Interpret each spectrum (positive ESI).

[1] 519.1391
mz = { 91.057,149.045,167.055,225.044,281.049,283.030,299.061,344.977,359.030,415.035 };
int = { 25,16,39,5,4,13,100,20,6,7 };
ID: Likely siloxane background ion. Estimated probability 0.95. tR 1.2 min.

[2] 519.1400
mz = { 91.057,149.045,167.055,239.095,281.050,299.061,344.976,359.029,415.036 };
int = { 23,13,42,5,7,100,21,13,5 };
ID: Likely siloxane background ion. Estimated probability 0.95. tR 1.2 min.

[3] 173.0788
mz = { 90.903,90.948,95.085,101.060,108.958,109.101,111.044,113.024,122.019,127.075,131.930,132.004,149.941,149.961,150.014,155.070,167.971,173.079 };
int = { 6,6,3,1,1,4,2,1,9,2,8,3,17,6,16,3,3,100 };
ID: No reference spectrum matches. No confident formula. Small ions: 113.024 C5H5O3+. tR 1.2 min.

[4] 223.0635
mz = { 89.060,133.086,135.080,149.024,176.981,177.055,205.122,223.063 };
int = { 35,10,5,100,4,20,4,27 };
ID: Probably not a sample metabolite as such: calcium adduct ion, CaC10H15O3+. Estimated probability 0.57. tR 1.2 min.

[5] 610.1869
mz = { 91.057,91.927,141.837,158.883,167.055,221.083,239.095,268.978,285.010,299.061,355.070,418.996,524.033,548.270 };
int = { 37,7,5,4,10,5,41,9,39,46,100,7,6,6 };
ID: Likely siloxane background ion. Estimated probability 0.95. tR 1.2 min.

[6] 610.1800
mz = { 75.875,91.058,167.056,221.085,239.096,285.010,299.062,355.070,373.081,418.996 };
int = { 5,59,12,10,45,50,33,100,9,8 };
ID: Likely siloxane background ion. Estimated probability 0.95. tR 1.2 min.

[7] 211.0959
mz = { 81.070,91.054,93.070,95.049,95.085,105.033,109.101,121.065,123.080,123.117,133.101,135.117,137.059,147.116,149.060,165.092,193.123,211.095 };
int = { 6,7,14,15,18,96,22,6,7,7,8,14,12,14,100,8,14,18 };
ann = ["C6H9+","C7H7+","C7H9+","C6H7O+","C7H11+","C7H5O+ benzoyl","C8H13+","C8H9O+ (C3H6O3 lost)","C8H11O+ (C3H4O3 lost)","C9H15+ (C2O4 lost)","C10H13+ (CH2O4 lost)","","C8H9O2+ (piece *COC(=O)c1ccccc1)","","C9H9O2+ (piece *CCOC(=O)c1ccccc1)","C10H13O2+ (CH2O2 lost)","","C11H15O4+ (precursor)"]
ID: [M+H]+ of C11H14O4, probably 2-(2-Hydroxyethoxy)ethyl benzoate, O=C(OCCOCCO)c1ccccc1. Likely class: Benzene and substituted derivatives. Estimated probability 0.75. tR 1.2 min.
Possible structures for C11H14O4 [M+H]+ (probability): 2-(2-Hydroxyethoxy)ethyl benzoate, O=C(OCCOCCO)c1ccccc1 0.75; other 0.25

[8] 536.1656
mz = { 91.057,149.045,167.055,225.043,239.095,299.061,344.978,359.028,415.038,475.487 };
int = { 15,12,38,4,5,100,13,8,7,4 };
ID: Likely siloxane background ion. Estimated probability 0.95. tR 1.2 min.

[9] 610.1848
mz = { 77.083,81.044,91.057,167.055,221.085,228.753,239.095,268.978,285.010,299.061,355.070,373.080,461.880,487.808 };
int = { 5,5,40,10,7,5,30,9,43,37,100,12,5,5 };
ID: Likely siloxane background ion. Estimated probability 0.95. tR 1.2 min.

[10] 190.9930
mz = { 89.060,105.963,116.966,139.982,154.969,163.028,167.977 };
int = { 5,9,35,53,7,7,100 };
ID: Likely inorganic or metal-containing ion. Estimated probability 0.80. tR 1.3 min.

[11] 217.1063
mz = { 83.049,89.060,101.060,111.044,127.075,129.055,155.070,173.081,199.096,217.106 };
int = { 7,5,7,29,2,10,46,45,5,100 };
ann = ["C5H7O+","C4H9O2+","C5H9O2+","C6H7O2+","C7H11O2+ (C3H6O3 lost)","C6H9O3+ (C4H8O2 lost)","C8H11O3+ (C2H6O2 lost)","C8H13O4+ (C2H4O lost)","C10H15O4+ (H2O lost)","C10H17O5+ (precursor)"]
ID: Tentatively Lactone G (AA-DEG), O=C1CCCCC(=O)OCCOCCO1 or a related isomer (C10H16O5, [M+H]+). Estimated probability 0.62. tR 1.3 min.
Possible structures for C10H16O5 [M+H]+ (probability): Lactone G (AA-DEG), O=C1CCCCC(=O)OCCOCCO1 0.49; other 0.51

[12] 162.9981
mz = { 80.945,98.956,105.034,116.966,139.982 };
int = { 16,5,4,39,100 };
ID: Likely inorganic or metal-containing ion. Estimated probability 0.80. tR 1.3 min.

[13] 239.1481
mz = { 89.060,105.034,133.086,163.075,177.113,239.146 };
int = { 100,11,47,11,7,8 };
ann = ["C4H9O2+","C7H5O+","C6H13O3+","","C8H17O4+ (C2H6O2 lost)",""]
ID: Likely pentaethylene glycol, OCCOCCOCCOCCOCCO or a close isomer (C10H22O6, [M+H]+). Estimated probability 0.82. tR 1.3 min.
Possible structures for C10H22O6 [M+H]+ (probability): pentaethylene glycol, OCCOCCOCCOCCOCCO 0.41; other 0.59

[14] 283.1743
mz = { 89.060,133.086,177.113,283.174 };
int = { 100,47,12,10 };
ann = ["C4H9O2+","C6H13O3+","C8H17O4+","C12H27O7+ (precursor)"]
ID: Likely Hexaethylene glycol, OCCOCCOCCOCCOCCOCCO or a close isomer (C12H26O7, [M+H]+). Estimated probability 0.81. tR 1.3 min.
Possible structures for C12H26O7 [M+H]+ (probability): Hexaethylene glycol, OCCOCCOCCOCCOCCOCCO 0.41; other 0.59

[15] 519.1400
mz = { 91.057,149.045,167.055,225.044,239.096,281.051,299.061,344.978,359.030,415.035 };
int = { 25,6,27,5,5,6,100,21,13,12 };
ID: Likely siloxane background ion. Estimated probability 0.95. tR 1.3 min.

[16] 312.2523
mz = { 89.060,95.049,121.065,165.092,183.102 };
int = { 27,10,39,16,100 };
ann = ["","C6H7O+","C8H9O+","C10H13O2+","C10H15O3+"]
ID: [M+NH4]+ of C18H30O3; best candidate, uncertain: NP-40, CC(C)(C)CC(C)(C)c1ccc(OCCOCCO)cc1. Estimated probability 0.61. tR 1.3 min.
Possible structures for C18H30O3 [M+NH4]+ (probability): NP-40, CC(C)(C)CC(C)(C)c1ccc(OCCOCCO)cc1 0.61; other 0.39

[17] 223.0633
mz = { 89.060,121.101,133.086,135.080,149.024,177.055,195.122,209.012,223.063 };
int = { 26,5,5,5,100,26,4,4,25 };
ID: Probably not a sample metabolite as such: calcium adduct ion, CaC10H15O3+. Estimated probability 0.57. tR 1.3 min.

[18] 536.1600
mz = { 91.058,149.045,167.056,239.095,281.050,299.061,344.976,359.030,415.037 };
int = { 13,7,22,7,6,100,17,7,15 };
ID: Likely siloxane background ion. Estimated probability 0.95. tR 1.3 min.

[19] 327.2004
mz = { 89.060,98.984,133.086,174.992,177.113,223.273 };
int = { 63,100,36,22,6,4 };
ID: The ion is C14H31O8+. Much of the strong signal is not assigned to this ion. tR 1.3 min.

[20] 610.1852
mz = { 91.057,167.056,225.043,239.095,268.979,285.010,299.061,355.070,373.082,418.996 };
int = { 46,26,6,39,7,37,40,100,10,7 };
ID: Likely siloxane background ion. Estimated probability 0.95. tR 1.3 min.

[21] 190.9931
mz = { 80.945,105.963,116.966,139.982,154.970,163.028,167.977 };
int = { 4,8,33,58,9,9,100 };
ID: Likely inorganic or metal-containing ion. Estimated probability 0.80. tR 1.4 min.

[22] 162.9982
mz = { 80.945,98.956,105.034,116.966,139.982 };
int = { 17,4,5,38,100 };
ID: Likely inorganic or metal-containing ion. Estimated probability 0.80. tR 1.4 min.

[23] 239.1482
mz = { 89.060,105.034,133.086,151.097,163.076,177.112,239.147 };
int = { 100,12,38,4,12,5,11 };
ann = ["C4H9O2+","C7H5O+","C6H13O3+","C6H15O4+ (C4H8O2 lost)","","C8H17O4+ (C2H6O2 lost)","C10H23O6+ (precursor)"]
ID: [M+H]+ of C10H22O6; best candidate, uncertain: pentaethylene glycol, OCCOCCOCCOCCOCCO. Likely class: Organooxygen compounds. Estimated probability 0.66. tR 1.4 min.
Possible structures for C10H22O6 [M+H]+ (probability): pentaethylene glycol, OCCOCCOCCOCCOCCO 0.66; other 0.34

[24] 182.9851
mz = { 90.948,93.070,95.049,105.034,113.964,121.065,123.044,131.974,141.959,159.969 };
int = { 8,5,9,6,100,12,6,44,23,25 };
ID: Likely inorganic or metal-containing ion. This scan alone may not settle the call. Estimated probability 0.77. tR 1.4 min.

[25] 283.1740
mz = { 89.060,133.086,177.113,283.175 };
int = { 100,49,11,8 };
ann = ["C4H9O2+ (piece *CCOCCO)","C6H13O3+ (piece *CCOCCOCCO)","C8H17O4+ (piece *CCOCCOCCOCCO)","C12H27O7+ (precursor)"]
ID: [M+H]+ of C12H26O7, probably Hexaethylene glycol, OCCOCCOCCOCCOCCOCCO. Likely class: Organooxygen compounds. Estimated probability 0.72. tR 1.4 min.
Possible structures for C12H26O7 [M+H]+ (probability): Hexaethylene glycol, OCCOCCOCCOCCOCCOCCO 0.72; other 0.28

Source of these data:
Instrument: Q-Exactive
Sample: run type: blank
Study: Methylobacter Natural Product Discovery
